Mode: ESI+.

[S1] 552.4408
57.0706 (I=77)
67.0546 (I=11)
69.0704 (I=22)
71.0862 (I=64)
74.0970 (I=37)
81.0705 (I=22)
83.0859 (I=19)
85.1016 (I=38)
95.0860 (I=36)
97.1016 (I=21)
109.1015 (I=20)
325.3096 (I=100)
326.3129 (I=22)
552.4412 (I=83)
Best ion formula, uncertain: C36H58NO3+. It comes off at 12.0 min.
Peaks:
57.0706 = C4H9+
67.0546 = C5H7+
69.0704 = C5H9+
71.0862 = C5H11+
74.0970 = C4H12N+
81.0705 = C6H9+
83.0859 = C6H11+
85.1016 = C6H13+
95.0860 = C7H11+
97.1016 = C7H13+
109.1015 = C8H13+
325.3096 = C21H41O2+
552.4412 = C36H58NO3+ (precursor)

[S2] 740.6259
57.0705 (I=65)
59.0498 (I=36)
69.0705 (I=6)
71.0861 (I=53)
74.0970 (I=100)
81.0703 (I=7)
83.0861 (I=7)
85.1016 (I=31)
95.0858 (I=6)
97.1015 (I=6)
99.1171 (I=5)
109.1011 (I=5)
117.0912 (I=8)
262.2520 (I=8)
Best ion formula, uncertain: C40H86NO10+. It comes off at 12.0 min.
Peaks:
57.0705 = C4H9+
59.0498 = C3H7O+
69.0705 = C5H9+
71.0861 = C5H11+
81.0703 = C6H9+
83.0861 = C6H11+
85.1016 = C6H13+
95.0858 = C7H11+
97.1015 = C7H13+
99.1171 = C7H15+
109.1011 = C8H13+
117.0912 = C6H13O2+

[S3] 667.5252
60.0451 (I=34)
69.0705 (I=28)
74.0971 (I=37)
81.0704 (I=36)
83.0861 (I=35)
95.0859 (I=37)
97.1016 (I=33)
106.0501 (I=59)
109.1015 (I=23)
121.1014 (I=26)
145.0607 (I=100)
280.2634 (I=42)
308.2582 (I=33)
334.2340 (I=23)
Ion C38H71N2O7+, likely [M+H]+ of C38H70N2O7; structure open. Class: Carboxylic acids and derivatives. It comes off at 12.0 min.
Peaks:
60.0451 = C2H6NO+
69.0705 = C5H9+
74.0971 = C4H12N+
81.0704 = C6H9+
83.0861 = C6H11+
95.0859 = C7H11+
97.1016 = C7H13+
106.0501 = C3H8NO3+
109.1015 = C8H13+
145.0607 = C5H9N2O3+
280.2634 = C18H34NO+
308.2582 = C19H34NO2+
Candidates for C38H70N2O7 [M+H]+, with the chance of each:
0.11 CCCCCCC=CCCCCCCCC(=O)OC(CCCCCCCC)CCCCCCCC(=O)NCC(=O)NC(CO)C(=O)O
0.03 CC(C)CCCCCCCCC=CCCC(=O)OC(CCCCCCCCCCCC(C)C)CC(=O)NCC(=O)NC(CO)C(=O)O (in silico)
0.86 not listed

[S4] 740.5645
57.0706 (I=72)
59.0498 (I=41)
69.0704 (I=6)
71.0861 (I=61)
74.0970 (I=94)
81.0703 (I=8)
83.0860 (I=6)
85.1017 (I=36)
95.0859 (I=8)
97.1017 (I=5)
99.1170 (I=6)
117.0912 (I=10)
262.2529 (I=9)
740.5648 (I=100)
Probably HexCer 34:0;O3, C40H79NO9, as [M+Na]+. Another ion of the same compound would help confirm this. It comes off at 12.0 min.
Peaks:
57.0706 = C4H9+
59.0498 = C3H7O+
69.0704 = C5H9+
71.0861 = C5H11+
74.0970 = C4H12N+
81.0703 = C6H9+
83.0860 = C6H11+
85.1017 = C6H13+
95.0859 = C7H11+
97.1017 = C7H13+
99.1170 = C7H15+
117.0912 = C6H13O2+
262.2529 = C18H32N+
740.5648 = C40H79NNaO9+ (precursor)

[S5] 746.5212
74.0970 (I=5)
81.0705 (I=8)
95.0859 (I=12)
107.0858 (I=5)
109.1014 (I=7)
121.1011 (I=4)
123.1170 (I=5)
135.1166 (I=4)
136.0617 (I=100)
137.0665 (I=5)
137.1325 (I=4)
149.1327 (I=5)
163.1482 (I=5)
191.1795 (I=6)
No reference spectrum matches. No formula scored well. By mass alone: 163.1482 C12H19+, 136.0617 C5H6N5+, 109.1014 C8H13+, 95.0859 C7H11+. Commonly read as 136.0617 (protonated adenine), though other structures fit. It comes off at 12.0 min.

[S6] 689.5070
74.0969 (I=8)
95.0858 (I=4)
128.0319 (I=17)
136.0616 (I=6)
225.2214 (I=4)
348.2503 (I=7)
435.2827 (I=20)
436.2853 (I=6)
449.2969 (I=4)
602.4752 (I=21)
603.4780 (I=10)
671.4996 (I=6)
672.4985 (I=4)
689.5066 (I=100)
Tentatively CCCCCCCCC=CCCCC(CCCCCCCC(=O)NCC(=O)NC(CO)C(=O)O)OC(=O)CCCCCCCCCC or a related isomer (C38H70N2O7, [M+Na]+). Class: Carboxylic acids and derivatives. Another ion of the same compound would help confirm this. It comes off at 12.0 min.
Peaks:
74.0969 = C4H12N+
95.0858 = C7H11+
128.0319 = C3H7NNaO3+
225.2214 = C15H29O+
348.2503 = C19H35NNaO3+
435.2827 = C22H40N2NaO5+
602.4752 = C35H65NNaO5+ (C3H5NO2 lost)
689.5066 = C38H70N2NaO7+ (precursor)

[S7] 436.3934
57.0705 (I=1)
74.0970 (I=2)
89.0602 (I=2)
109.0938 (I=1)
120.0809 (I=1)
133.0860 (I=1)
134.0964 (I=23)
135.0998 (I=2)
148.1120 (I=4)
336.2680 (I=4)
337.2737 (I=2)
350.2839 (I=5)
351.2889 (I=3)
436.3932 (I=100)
Best ion formula, uncertain: C31H50N+. Another ion of the same compound would help confirm this. It comes off at 12.0 min.
Peaks:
57.0705 = C4H9+
74.0970 = C4H12N+
120.0809 = C8H10N+
134.0964 = C9H12N+
148.1120 = C10H14N+
336.2680 = C24H34N+
350.2839 = C25H36N+ (C6H14 lost)
436.3932 = C31H50N+ (precursor)

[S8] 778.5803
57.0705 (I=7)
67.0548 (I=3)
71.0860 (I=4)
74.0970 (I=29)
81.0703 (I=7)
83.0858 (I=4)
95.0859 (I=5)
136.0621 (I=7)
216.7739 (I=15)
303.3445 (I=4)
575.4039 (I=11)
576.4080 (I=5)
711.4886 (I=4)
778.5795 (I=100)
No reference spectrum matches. No formula scored well. By mass alone: 136.0621 C5H6N5+, 95.0859 C7H11+, 83.0858 C6H11+, 81.0703 C6H9+, 71.0860 C5H11+. Commonly read as 136.0621 (protonated adenine), though other structures fit. It comes off at 12.0 min.

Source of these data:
Source given for the study: environmental samples
MS platform: Q Exactive HF
Preparation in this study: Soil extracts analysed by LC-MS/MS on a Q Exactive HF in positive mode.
Sample: method: positive mode LC-MS/MS, Q Exactive HF; material: forest soil; setting: forest
Title: Tuebingen Forest Soil Meta-Metabolome
